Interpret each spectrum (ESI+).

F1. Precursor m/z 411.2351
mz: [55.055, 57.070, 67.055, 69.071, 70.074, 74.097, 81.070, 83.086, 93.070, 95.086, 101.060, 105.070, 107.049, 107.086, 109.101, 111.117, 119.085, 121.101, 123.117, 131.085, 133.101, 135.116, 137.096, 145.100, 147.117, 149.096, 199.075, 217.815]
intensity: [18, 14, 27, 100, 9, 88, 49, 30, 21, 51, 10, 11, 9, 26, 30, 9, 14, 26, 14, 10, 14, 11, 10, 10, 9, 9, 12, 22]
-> Low-mass fragments fit 137.096 C9H13O+, 123.117 C9H15+, 119.085 C9H11+, 111.117 C8H15+, 109.101 C8H13+, 107.086 C8H11+, 107.049 C7H7O+, 105.070 C8H9+, 101.060 C5H9O2+, 95.086 C7H11+, 93.070 C7H9+, 83.086 C6H11+, 81.070 C6H9+, 74.097 C4H12N+, 57.070 C4H9+. Retention 8.7 min.

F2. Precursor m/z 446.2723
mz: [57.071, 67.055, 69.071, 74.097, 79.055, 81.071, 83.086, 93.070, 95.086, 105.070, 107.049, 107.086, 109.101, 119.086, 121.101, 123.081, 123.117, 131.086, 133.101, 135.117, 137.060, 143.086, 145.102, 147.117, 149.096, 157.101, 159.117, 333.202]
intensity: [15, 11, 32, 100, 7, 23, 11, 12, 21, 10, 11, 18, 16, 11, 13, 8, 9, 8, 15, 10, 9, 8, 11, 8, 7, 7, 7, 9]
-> Low-mass fragments fit 157.101 C12H13+, 143.086 C11H11+, 137.060 C8H9O2+, 135.117 C10H15+, 123.117 C9H15+, 123.081 C8H11O+, 119.086 C9H11+, 109.101 C8H13+, 107.086 C8H11+, 107.049 C7H7O+, 105.070 C8H9+, 95.086 C7H11+, 93.070 C7H9+, 83.086 C6H11+, 79.055 C6H7+, 74.097 C4H12N+. Retention 8.7 min.

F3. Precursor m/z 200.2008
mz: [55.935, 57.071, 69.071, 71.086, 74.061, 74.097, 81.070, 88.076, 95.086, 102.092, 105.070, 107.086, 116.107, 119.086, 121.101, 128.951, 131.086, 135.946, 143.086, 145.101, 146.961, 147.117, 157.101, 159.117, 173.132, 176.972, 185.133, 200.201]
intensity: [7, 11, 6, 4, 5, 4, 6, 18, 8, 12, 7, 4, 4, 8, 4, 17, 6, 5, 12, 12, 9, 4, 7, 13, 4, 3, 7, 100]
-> C12H26NO+; most likely C12H25NO as [M+H]+. No structure assigned. Retention 8.7 min.

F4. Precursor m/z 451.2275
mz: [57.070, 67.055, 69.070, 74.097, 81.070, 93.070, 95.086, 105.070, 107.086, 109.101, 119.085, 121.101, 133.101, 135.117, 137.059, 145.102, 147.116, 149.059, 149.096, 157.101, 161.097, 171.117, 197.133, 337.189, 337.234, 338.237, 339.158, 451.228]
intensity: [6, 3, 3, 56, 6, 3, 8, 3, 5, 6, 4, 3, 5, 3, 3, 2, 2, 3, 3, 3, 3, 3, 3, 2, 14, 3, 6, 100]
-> Low-mass fragments fit 135.117 C10H15+, 119.085 C9H11+, 109.101 C8H13+, 107.086 C8H11+, 93.070 C7H9+, 81.070 C6H9+, 74.097 C4H12N+, 69.070 C5H9+. Retention 8.7 min.

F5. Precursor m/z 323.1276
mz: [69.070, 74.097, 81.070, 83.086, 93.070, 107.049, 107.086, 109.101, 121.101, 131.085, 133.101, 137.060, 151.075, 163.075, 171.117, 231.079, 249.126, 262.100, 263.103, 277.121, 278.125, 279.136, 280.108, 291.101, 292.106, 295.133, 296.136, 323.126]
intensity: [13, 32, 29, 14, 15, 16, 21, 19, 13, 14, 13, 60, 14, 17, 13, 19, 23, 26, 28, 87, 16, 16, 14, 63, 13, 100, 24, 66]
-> Neutral losses: CO to 295.133, CH4O to 291.101. Low-mass fragments fit 171.117 C13H15+, 109.101 C8H13+, 107.086 C8H11+, 107.049 C7H7O+, 93.070 C7H9+, 83.086 C6H11+, 81.070 C6H9+, 74.097 C4H12N+, 69.070 C5H9+. Retention 8.8 min.

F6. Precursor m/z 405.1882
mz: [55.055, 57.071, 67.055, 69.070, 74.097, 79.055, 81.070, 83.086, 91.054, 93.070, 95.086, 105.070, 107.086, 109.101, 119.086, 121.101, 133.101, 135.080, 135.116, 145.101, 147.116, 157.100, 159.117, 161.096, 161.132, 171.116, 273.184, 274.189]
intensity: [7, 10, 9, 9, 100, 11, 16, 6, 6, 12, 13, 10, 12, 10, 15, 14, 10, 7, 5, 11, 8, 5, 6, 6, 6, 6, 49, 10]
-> Low-mass fragments fit 135.080 C9H11O+, 119.086 C9H11+, 109.101 C8H13+, 107.086 C8H11+, 105.070 C8H9+, 95.086 C7H11+, 93.070 C7H9+, 91.054 C7H7+, 83.086 C6H11+, 81.070 C6H9+, 79.055 C6H7+, 74.097 C4H12N+, 69.070 C5H9+, 55.055 C4H7+. Retention 8.7 min.

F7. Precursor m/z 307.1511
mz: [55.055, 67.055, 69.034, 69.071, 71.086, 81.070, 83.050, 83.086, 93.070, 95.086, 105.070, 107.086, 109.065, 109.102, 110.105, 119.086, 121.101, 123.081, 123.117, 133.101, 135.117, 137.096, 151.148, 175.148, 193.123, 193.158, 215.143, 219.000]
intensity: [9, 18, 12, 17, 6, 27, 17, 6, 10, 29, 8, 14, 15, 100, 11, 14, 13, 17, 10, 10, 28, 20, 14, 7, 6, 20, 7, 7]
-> Ion formula probably C15H24NaO5+. Retention 8.8 min.
Peak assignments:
215.143 = C15H19O+
193.158 = C13H21O+
193.123 = C12H17O2+
175.148 = C13H19+
151.148 = C11H19+
137.096 = C9H13O+
135.117 = C10H15+
123.117 = C9H15+
123.081 = C8H11O+
119.086 = C9H11+
109.102 = C8H13+
109.065 = C7H9O+
107.086 = C8H11+
105.070 = C8H9+
95.086 = C7H11+
93.070 = C7H9+
83.086 = C6H11+
83.050 = C5H7O+
81.070 = C6H9+
71.086 = C5H11+
69.071 = C5H9+
69.034 = C4H5O+
67.055 = C5H7+
55.055 = C4H7+

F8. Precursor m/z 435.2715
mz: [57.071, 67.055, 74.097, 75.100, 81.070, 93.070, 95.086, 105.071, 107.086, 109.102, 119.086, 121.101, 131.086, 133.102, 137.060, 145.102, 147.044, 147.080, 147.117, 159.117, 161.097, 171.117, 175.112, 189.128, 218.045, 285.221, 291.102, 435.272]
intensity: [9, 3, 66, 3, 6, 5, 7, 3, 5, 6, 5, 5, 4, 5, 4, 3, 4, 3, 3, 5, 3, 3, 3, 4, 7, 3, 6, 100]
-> Low-mass fragments fit 137.060 C8H9O2+, 119.086 C9H11+, 109.102 C8H13+, 107.086 C8H11+, 95.086 C7H11+, 93.070 C7H9+, 81.070 C6H9+, 74.097 C4H12N+. Retention 8.7 min.

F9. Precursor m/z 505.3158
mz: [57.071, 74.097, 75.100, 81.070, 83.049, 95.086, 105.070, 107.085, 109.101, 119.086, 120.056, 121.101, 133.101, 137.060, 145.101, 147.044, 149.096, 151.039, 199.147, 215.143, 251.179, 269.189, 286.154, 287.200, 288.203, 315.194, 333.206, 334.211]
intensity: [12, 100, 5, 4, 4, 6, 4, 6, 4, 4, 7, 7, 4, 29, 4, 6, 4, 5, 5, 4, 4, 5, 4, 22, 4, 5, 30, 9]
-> Ion formula probably C29H45O7+. The call may need more than this one scan. Much of the strong signal is not assigned to this ion. Retention 8.7 min.

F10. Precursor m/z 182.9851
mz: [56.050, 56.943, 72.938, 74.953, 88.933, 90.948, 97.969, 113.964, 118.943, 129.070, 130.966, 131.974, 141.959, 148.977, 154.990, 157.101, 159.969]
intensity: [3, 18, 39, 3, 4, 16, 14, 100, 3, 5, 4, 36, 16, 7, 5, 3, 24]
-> Likely inorganic or metal-containing ion. Retention 8.7 min.

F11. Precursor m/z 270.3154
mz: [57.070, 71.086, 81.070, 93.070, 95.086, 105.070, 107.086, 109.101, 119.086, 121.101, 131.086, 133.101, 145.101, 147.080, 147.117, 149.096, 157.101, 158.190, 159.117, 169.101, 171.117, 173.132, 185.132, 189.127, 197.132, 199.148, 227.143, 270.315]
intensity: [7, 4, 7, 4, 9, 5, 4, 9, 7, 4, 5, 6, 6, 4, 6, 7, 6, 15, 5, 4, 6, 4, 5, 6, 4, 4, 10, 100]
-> Ion formula probably C18H40N+. Retention 8.8 min.

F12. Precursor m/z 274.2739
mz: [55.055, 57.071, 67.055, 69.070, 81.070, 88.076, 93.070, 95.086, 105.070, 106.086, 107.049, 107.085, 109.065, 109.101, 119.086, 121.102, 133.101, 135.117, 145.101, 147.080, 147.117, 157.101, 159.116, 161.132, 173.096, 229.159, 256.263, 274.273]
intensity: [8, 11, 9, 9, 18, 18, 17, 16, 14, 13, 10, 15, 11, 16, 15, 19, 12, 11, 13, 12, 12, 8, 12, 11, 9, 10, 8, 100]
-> Ion formula C16H36NO2+; adduct and structure open. Retention 8.7 min.

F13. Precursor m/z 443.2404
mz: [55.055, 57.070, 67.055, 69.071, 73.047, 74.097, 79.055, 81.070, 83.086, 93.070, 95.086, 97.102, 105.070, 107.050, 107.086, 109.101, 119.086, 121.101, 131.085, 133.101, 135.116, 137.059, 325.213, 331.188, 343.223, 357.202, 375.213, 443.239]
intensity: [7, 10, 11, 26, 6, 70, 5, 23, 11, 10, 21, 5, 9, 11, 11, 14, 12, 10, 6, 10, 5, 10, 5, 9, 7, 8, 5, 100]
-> C24H36NaO6+; most likely C24H36O6 as [M+Na]+. No structure assigned. A better scan would help confirm this. Retention 8.7 min.
Peak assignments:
443.239 = C24H36NaO6+ (precursor)
137.059 = C8H9O2+
135.116 = C10H15+
119.086 = C9H11+
109.101 = C8H13+
107.086 = C8H11+
107.050 = C7H7O+
105.070 = C8H9+
97.102 = C7H13+
95.086 = C7H11+
93.070 = C7H9+
83.086 = C6H11+
81.070 = C6H9+
79.055 = C6H7+
69.071 = C5H9+
67.055 = C5H7+
57.070 = C4H9+
55.055 = C4H7+

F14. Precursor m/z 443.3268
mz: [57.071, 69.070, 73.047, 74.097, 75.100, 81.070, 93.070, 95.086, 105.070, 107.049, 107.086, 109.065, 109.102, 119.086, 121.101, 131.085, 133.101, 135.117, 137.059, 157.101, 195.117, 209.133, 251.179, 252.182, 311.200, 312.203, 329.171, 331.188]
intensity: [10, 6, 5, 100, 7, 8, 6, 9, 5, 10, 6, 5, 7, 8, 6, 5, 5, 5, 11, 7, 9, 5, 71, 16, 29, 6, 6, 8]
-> Low-mass fragments fit 157.101 C12H13+, 135.117 C10H15+, 119.086 C9H11+, 109.102 C8H13+, 109.065 C7H9O+, 107.086 C8H11+, 107.049 C7H7O+, 95.086 C7H11+, 93.070 C7H9+, 81.070 C6H9+, 74.097 C4H12N+. Retention 8.8 min.

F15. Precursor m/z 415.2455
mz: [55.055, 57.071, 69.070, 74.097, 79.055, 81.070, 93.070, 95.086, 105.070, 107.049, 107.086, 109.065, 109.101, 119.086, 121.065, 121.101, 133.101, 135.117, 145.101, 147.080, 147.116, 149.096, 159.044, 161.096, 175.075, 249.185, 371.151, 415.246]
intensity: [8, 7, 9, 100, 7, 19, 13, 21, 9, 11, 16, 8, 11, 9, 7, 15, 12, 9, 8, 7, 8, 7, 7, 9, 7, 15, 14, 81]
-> C23H36NaO5+; most likely C23H36O5 as [M+Na]+. No structure assigned. Retention 8.7 min.
Peak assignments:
415.246 = C23H36NaO5+ (precursor)
249.185 = C16H25O2+
175.075 = C11H11O2+
161.096 = C11H13O+
159.044 = C10H7O2+
135.117 = C10H15+
121.065 = C8H9O+
119.086 = C9H11+
109.101 = C8H13+
109.065 = C7H9O+
107.086 = C8H11+
107.049 = C7H7O+
105.070 = C8H9+
95.086 = C7H11+
93.070 = C7H9+
81.070 = C6H9+
79.055 = C6H7+
69.070 = C5H9+
57.071 = C4H9+
55.055 = C4H7+

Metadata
Source given for the study: environmental samples
Acquired on: Q Exactive HF
Preparation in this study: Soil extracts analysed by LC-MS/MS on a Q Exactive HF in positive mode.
Method: positive mode LC-MS/MS, Q Exactive HF
Setting: forest
Material: forest soil
Data set: Tuebingen Forest Soil Meta-Metabolome
Accession: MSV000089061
